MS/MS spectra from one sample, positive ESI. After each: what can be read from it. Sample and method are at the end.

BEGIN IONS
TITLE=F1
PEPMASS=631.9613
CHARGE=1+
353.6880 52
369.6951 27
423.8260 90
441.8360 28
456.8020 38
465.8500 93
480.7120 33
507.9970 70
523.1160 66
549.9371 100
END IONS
Reads as inorganic or metal-containing ion. (p = 0.65). RT = 2712 s

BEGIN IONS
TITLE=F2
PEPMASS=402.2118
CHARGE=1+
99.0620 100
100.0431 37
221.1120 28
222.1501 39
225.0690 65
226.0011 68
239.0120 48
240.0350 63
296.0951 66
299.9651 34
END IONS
Reads as siloxane background ion. This scan alone may not settle the call. (p = 0.93). RT = 2712 s

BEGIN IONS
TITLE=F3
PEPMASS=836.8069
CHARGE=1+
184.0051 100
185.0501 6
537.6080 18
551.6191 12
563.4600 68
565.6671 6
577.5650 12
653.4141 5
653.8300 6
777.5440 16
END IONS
Tentative composition C53H106NO5+. This scan alone may not settle the call. Some main peaks are unassigned, so the spectrum may be mixed. RT = 2712 s

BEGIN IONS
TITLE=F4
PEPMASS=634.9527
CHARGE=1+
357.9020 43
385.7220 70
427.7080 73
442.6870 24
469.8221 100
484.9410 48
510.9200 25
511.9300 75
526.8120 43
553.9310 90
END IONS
Reads as inorganic or metal-containing ion. (p = 0.65). RT = 2711 s

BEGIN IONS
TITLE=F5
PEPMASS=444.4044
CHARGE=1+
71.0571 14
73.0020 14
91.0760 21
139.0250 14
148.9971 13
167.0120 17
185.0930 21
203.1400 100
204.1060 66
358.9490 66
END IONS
Tentative composition C26H54NO4+. This scan alone may not settle the call. Some main peaks are unassigned, so the spectrum may be mixed. RT = 2712 s

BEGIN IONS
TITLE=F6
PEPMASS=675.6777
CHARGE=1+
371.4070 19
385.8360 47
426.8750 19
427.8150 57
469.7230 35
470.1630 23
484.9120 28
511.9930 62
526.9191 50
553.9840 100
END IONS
Reads as inorganic or metal-containing ion. (p = 0.65). RT = 2712 s

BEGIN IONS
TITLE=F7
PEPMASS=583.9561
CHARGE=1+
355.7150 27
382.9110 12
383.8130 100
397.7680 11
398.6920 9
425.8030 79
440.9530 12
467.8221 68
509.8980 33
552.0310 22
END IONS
Reads as inorganic or metal-containing ion. (p = 0.65). RT = 2712 s

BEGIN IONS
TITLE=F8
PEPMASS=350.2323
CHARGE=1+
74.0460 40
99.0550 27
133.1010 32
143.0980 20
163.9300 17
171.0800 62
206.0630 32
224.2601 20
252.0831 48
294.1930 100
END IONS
The ion is C20H32NO4+. This scan alone may not settle the call. Some main peaks are unassigned, so the spectrum may be mixed. RT = 2712 s

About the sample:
Species: Homo sapiens
MS platform: Orbitrap Eclipse
Method: MS/MS in quadrupole linear ion trap
Material: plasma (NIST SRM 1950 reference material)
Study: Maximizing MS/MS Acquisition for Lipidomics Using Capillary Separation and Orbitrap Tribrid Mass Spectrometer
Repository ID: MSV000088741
